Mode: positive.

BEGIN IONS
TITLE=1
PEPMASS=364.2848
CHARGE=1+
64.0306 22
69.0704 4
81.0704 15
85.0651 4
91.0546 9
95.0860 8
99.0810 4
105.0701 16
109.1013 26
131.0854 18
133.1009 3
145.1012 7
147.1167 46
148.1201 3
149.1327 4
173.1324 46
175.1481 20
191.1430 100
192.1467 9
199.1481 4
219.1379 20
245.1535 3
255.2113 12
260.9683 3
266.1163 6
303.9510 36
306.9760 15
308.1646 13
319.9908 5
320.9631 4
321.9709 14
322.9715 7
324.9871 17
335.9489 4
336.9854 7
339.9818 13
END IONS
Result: Fragments with one fitting formula: 173.1324 C13H17+, 147.1167 C11H15+, 145.1012 C11H13+, 131.0854 C10H11+, 109.1013 C8H13+, 105.0701 C8H9+, 95.0860 C7H11+, 91.0546 C7H7+, 81.0704 C6H9+. Eluted at 4.8 min.

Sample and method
Sample origin: Euphorbiaceae
Mass spectrometer: Q-Exactive Plus
Study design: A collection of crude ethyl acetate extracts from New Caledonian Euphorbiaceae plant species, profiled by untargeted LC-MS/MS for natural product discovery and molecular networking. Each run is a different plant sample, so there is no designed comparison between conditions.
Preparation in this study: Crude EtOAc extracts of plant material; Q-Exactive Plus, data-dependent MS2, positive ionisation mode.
Setting: New Caledonia
Extract: ethyl acetate
Material: plant crude extract
Method: Q-Exactive Plus, ddMS2, positive mode
Title: New Caledonian Euphorbiaceae part1
Repository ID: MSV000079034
